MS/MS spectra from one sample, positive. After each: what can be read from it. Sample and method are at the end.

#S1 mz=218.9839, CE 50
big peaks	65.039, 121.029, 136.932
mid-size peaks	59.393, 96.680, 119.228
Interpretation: Likely inorganic or metal-containing ion. This scan alone may not settle the call. RT = 13.5 min

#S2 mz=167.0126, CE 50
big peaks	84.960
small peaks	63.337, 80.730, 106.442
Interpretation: Likely inorganic or metal-containing ion. This scan alone may not settle the call. RT = 13.5 min

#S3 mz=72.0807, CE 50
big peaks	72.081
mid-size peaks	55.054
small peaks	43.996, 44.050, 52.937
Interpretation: Likely formula C4H9N ([M+H]+, ion C4H10N+). RT = 13.5 min.
Peak formulas, by exact mass: m/z 44.050 C2H6N+ loss of C2H4; m/z 55.054 C4H7+ loss of NH3; m/z 72.081 C4H10N+ precursor
Candidates for C4H9N [M+H]+, with the chance of each: Pyrrolidine, C1CCNC1, p=0.18; something else, p=0.82

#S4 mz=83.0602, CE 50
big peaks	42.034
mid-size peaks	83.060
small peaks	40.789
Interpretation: Ion formula C4H7N2+; adduct and structure open. This scan alone may not settle the call. RT = 13.5 min.
Peak formulas, by exact mass: m/z 42.034 C2H4N+ loss of C2H3N; m/z 83.060 C4H7N2+ precursor

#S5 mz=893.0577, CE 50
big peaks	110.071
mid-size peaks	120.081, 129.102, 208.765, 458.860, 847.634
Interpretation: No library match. No confident formula. Small ions: 129.102 C6H13N2O+, 120.081 C8H10N+, 110.071 C5H8N3+. Often a marker: 120.081 (phenylalanine immonium), 110.071 (histidine immonium); isomers are possible. The spectrum may be mixed. RT = 13.5 min

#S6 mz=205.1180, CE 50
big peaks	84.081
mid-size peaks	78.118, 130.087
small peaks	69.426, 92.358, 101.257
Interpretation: Likely formula C8H16N2O4 ([M+H]+, ion C8H17N2O4+). Likely class: Carboxylic acids and derivatives. RT = 13.5 min.
Peak formulas, by exact mass: m/z 84.081 C5H10N+; m/z 130.087 C6H12NO2+ loss of C2H5NO2
Candidates for C8H16N2O4 [M+H]+, with the chance of each: CML - carboxymethyl lysine, NC(CCCCNCC(=O)O)C(=O)O, p=0.28; something else, p=0.72

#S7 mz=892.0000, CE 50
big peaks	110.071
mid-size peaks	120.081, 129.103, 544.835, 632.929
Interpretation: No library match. No confident formula. Small ions: 129.103 C6H13N2O+, 120.081 C8H10N+, 110.071 C5H8N3+. Often a marker: 120.081 (phenylalanine immonium), 110.071 (histidine immonium); isomers are possible. The spectrum may be mixed. RT = 13.5 min

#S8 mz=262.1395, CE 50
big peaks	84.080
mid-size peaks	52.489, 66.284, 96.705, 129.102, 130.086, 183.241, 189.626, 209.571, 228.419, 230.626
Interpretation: Likely formula C10H19N3O5 ([M+H]+, ion C10H20N3O5+). Some main peaks are unassigned, so the spectrum may be mixed. RT = 13.5 min

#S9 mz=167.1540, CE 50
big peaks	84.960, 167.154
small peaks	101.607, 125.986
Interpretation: Likely inorganic or metal-containing ion. This scan alone may not settle the call. The spectrum may be mixed. RT = 13.6 min

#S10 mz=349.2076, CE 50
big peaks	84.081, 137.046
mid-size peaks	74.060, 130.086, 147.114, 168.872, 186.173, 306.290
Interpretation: Likely formula C14H28N4O6 ([M+H]+, ion C14H29N4O6+). The spectrum may be mixed. RT = 13.6 min.
Peak formulas, by exact mass: m/z 74.060 C3H8NO+; m/z 84.081 C5H10N+; m/z 130.086 C6H12NO2+; m/z 137.046 C5H5N4O+
Candidates for C14H28N4O6 [M+H]+, with the chance of each: Thr-Thr-Lys, CC(O)C(N)C(=O)NC(C(=O)NC(CCCCN)C(=O)O)C(C)O, p=0.43; something else, p=0.57

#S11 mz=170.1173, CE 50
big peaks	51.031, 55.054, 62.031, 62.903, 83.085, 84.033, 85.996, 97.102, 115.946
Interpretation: Ion formula C9H16NO2+; adduct and structure open. Some main peaks are unassigned, so the spectrum may be mixed. RT = 13.6 min

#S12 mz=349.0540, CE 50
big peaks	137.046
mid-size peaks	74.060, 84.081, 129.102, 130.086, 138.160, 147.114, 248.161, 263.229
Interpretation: [M+H]+ of C10H13N4O8P; best candidate, uncertain: Inosine-5'-monophosphate, O=c1nc[nH]c2c1ncn2C1OC(COP(=O)(O)O)C(O)C1O. The spectrum may be mixed. RT = 13.6 min.
Peak formulas, by exact mass: m/z 74.060 C3H8NO+; m/z 84.081 C5H10N+; m/z 130.086 C6H12NO2+; m/z 137.046 C5H5N4O+
Candidates for C10H13N4O8P [M+H]+, with the chance of each: Inosine-5'-monophosphate, O=c1nc[nH]c2c1ncn2C1OC(COP(=O)(O)O)C(O)C1O, p=0.52; Inosine 2'-phosphate, O=c1nc[nH]c2c1ncn2C1OC(CO)C(O)C1OP(=O)(O)O, p=0.08; O=P(O)(O)OCC1OC(Oc2ncnc3nc[nH]c23)C(O)C1O, p=0.05; inosine 3'-monophosphate, O=P(O)(O)OC1C(CO)OC(n2cnc3c(O)ncnc32)C1O, p=0.03; something else, p=0.32

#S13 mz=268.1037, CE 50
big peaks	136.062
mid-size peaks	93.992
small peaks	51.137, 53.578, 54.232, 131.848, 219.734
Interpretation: Ion formula C10H14N5O4+; adduct and structure open. RT = 13.6 min.
Peak formulas, by exact mass: m/z 93.992 C4NO2+; m/z 136.062 C5H6N5+
Candidates for C10H13N5O4 [M+H]+, with the chance of each: 2-(hydroxymethyl)-5-(2-imino-1H-purin-9-yl)oxolane-3,4-diol, N=c1nc2c(c[nH]1)ncn2C1OC(CO)C(O)C1O, p=0.15; Adenosine, Nc1ncnc2c1ncn2C1OC(CO)C(O)C1O, p=0.05; 2-(6-aminopurin-9-yl)oxane-3,4,5-triol, Nc1ncnc2c1ncn2C1OCC(O)C(O)C1O, p=0.04; something else, p=0.76

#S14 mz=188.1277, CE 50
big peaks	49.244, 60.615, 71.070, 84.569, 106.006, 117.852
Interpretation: Tentative composition C9H18NO3+. Some main peaks are unassigned, so the spectrum may be mixed. RT = 13.6 min

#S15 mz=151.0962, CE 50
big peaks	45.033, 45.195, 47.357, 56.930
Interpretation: Ion formula C6H15O4+; adduct and structure open. This scan alone may not settle the call. Some main peaks are unassigned, so the spectrum may be mixed. RT = 13.6 min

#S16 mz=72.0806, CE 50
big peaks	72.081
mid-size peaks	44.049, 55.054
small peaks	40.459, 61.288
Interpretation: Likely formula C4H9N ([M+H]+, ion C4H10N+). RT = 13.6 min.
Peak formulas, by exact mass: m/z 44.049 C2H6N+ loss of C2H4; m/z 55.054 C4H7+ loss of NH3; m/z 72.081 C4H10N+ precursor
Candidates for C4H9N [M+H]+, with the chance of each: Pyrrolidine, C1CCNC1, p=0.18; butan-1-imine, CCCC=N, p=0.03; something else, p=0.79

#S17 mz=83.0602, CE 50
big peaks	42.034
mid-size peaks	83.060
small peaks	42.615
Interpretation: Ion formula C4H7N2+; adduct and structure open. This scan alone may not settle the call. RT = 13.6 min.
Peak formulas, by exact mass: m/z 42.034 C2H4N+ loss of C2H3N; m/z 83.060 C4H7N2+ precursor

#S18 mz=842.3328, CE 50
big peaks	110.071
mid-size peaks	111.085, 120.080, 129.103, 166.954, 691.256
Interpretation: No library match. No confident formula. Small ions: 120.080 C8H10N+, 110.071 C5H8N3+. Often a marker: 120.080 (phenylalanine immonium), 110.071 (histidine immonium); isomers are possible. The spectrum may be mixed. RT = 13.6 min

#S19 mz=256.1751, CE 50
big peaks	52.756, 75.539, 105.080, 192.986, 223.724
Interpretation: Ion formula C10H26NO6+; adduct and structure open. This ion alone may not settle the call. Some main peaks are unassigned, so the spectrum may be mixed. RT = 13.6 min

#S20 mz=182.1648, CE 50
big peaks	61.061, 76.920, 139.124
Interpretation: Tentative composition C10H20N3+. This scan alone may not settle the call. Some main peaks are unassigned, so the spectrum may be mixed. RT = 13.6 min

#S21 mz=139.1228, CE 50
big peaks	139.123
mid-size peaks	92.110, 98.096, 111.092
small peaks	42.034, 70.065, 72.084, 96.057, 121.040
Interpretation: Ion formula C8H15N2+; adduct and structure open. RT = 13.6 min.
Peak formulas, by exact mass: m/z 42.034 C2H4N+ loss of C6H11N; m/z 70.065 C4H8N+ loss of C4H7N; m/z 98.096 C6H12N+ loss of C2H3N; m/z 111.092 C6H11N2+ loss of C2H4; m/z 139.123 C8H15N2+ precursor

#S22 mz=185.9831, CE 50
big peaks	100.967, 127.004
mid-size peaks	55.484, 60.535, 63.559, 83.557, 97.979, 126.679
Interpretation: Likely inorganic or metal-containing ion. This scan alone may not settle the call. The spectrum may be mixed. RT = 13.6 min

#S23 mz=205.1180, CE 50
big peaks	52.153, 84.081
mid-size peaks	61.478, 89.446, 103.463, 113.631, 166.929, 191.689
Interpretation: Ion formula C8H17N2O4+; adduct and structure open. This scan alone may not settle the call. Some main peaks are unassigned, so the spectrum may be mixed. RT = 13.6 min

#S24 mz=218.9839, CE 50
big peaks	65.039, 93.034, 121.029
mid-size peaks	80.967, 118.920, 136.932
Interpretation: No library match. No confident formula. The spectrum may be mixed. RT = 13.6 min

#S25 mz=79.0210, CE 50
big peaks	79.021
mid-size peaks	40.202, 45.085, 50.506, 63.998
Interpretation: Ion formula C2H7OS+; adduct and structure open. This scan alone may not settle the call. RT = 13.6 min

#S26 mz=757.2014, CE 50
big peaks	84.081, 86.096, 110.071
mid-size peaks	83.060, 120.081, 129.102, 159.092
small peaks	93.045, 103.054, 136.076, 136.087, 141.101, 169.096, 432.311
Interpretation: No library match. No confident formula. Small ions: 136.076 C8H10NO+, 129.102 C6H13N2O+, 120.081 C8H10N+, 110.071 C5H8N3+, 103.054 C8H7+, 93.045 C5H5N2+, 86.096 C5H12N+, 84.081 C5H10N+, 83.060 C4H7N2+. Often a marker: 120.081 (phenylalanine immonium), 110.071 (histidine immonium), 86.096 (leucine or isoleucine immonium); isomers are possible. The spectrum may be mixed. RT = 13.6 min

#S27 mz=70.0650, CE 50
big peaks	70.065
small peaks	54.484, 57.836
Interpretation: Ion formula C4H8N+; adduct and structure open. Possibly formed in the source. RT = 13.6 min

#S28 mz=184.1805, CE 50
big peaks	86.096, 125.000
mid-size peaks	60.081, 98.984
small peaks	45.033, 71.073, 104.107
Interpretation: Tentative composition C10H22N3+. The spectrum may be mixed. RT = 13.6 min.
Peak formulas, by exact mass: m/z 60.081 C3H10N+; m/z 86.096 C5H12N+ loss of C5H10N2

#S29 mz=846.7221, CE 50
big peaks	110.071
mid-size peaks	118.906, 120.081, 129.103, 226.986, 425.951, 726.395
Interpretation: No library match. No confident formula. Small ions: 120.081 C8H10N+, 110.071 C5H8N3+. Often a marker: 120.081 (phenylalanine immonium), 110.071 (histidine immonium); isomers are possible. The spectrum may be mixed. RT = 13.6 min

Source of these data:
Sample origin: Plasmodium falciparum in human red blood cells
Mass spectrometer: Thermo Orbitrap Exploris 240
Sample: strain: PfD7-GFP; time: 12 h; dose: 41 µM; material: red blood cells; health: infected; chromatography: HILIC; Atlantis Premier BEH Z-HILIC (100 x 2.1mm, 1.7um)
Title: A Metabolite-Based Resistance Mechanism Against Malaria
